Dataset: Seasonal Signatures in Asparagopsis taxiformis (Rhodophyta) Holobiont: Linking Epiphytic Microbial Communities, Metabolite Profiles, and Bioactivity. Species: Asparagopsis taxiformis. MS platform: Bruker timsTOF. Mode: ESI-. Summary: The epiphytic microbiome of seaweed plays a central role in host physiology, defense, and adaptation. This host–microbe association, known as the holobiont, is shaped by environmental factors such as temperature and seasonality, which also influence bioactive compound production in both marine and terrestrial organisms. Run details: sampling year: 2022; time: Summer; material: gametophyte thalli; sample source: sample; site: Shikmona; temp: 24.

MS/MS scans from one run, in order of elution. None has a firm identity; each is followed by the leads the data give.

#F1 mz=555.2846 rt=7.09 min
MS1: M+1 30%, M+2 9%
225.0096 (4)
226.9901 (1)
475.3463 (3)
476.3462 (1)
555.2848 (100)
The ion is C25H47O11S-. A better scan would help confirm this.

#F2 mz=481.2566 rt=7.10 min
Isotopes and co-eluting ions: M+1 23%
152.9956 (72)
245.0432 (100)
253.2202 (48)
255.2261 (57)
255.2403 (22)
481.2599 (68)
Likely the lipid LPG 16:1 (C22H43O9P, [M-H]-). (p = 0.82).
Annotated peaks: 481.2599 C22H42O9P- (precursor); 245.0432 C6H14O8P-; 152.9956 C3H6O5P-

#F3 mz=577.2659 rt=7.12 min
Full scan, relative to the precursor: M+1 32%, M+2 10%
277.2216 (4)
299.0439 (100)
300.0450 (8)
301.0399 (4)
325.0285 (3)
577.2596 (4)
Tentatively the lipid SQMG 16:0 (C25H48O11S, [M+Na-2H]-). Another ion of the same compound would help confirm this. (p = 0.67).
Annotated peaks: 301.0399 C12H13O7S-; 299.0439 C9H15O9S-

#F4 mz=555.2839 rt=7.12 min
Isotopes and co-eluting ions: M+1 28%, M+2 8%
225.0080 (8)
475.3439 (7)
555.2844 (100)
Likely formula C25H48O11S ([M-H]-, ion C25H47O11S-). A better scan would help confirm this. (p = 0.92).
Annotated peaks: 555.2844 C25H47O11S- (precursor); 225.0080 C6H9O7S-

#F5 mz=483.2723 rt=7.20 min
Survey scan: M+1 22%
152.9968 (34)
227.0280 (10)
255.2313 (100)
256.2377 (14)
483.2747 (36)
The ion is C22H44O9P-. A better scan would help confirm this.

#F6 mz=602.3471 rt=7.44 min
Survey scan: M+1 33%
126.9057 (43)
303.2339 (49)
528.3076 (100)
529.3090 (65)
Tentatively the lipid LPC 20:4 (C28H50NO7P, [M+CH3COO]-). (p = 0.56).
Annotated peaks: 528.3076 C27H47NO7P- (C3H6O2 lost); 303.2339 C20H31O2-

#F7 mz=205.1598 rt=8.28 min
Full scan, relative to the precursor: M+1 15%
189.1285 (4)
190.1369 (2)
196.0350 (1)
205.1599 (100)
Likely formula C14H22O ([M-H]-, ion C14H21O-). (p = 0.90).
Structure candidates for C14H22O [M-H]-, most likely first: 2,6-Di-tert-butylphenol, CC(C)(C)c1cccc(C(C)(C)C)c1O (0.30); 2,4-di-tert-Butylphenol, CC(C)(C)c1ccc(O)c(C(C)(C)C)c1 (0.25); 2,5-Di-tert-butylphenol, CC(C)(C)c1ccc(C(C)(C)C)c(O)c1 (0.11); 3,5-Di-tert-butylphenol, CC(C)(C)c1cc(O)cc(C(C)(C)C)c1 (0.08); not listed (0.26)
Annotated peaks: 205.1599 C14H21O- (precursor); 190.1369 C13H18O-•; 189.1285 C13H17O- (CH4 lost)

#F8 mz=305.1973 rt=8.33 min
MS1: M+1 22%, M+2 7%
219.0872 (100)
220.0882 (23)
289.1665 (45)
Tentative composition C15H29O6-. A better scan would help confirm this. (p = 0.79).
Annotated peaks: 289.1665 C14H25O6- (CH4 lost); 219.0872 C9H15O6- (C6H14 lost)

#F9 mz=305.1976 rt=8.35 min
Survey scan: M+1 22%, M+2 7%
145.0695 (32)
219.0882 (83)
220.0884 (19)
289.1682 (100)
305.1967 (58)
Tentative composition C15H29O6-. A better scan would help confirm this.

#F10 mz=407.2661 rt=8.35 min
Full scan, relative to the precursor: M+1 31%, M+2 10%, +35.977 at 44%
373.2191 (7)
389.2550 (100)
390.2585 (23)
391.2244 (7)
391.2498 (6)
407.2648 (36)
Tentative composition C20H39O8-. A better scan would help confirm this. (p = 0.80).
Annotated peaks: 407.2648 C20H39O8- (precursor); 389.2550 C20H37O7- (H2O lost)

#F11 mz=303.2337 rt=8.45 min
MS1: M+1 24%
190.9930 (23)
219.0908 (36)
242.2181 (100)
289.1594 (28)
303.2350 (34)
The ion is C20H31O2-. A better scan would help confirm this. Some main peaks are unassigned, so the spectrum may be mixed.

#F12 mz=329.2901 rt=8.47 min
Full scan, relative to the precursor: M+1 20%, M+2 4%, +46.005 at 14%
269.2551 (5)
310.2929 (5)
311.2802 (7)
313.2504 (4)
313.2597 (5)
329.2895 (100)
Tentative composition C20H41OS-. A better scan would help confirm this.

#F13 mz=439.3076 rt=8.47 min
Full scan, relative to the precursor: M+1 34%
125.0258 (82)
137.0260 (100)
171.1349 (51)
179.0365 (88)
Tentative composition C25H43O6-. A better scan would help confirm this.

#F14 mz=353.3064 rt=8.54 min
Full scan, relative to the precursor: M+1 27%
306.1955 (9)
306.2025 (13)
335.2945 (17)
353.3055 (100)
The ion is C22H41O3-.

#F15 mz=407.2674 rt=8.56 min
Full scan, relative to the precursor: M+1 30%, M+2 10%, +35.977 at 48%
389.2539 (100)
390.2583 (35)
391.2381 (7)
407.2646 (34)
Tentative composition C20H39O8-. A better scan would help confirm this. (p = 0.79).
Annotated peaks: 407.2646 C20H39O8- (precursor); 389.2539 C20H37O7- (H2O lost)
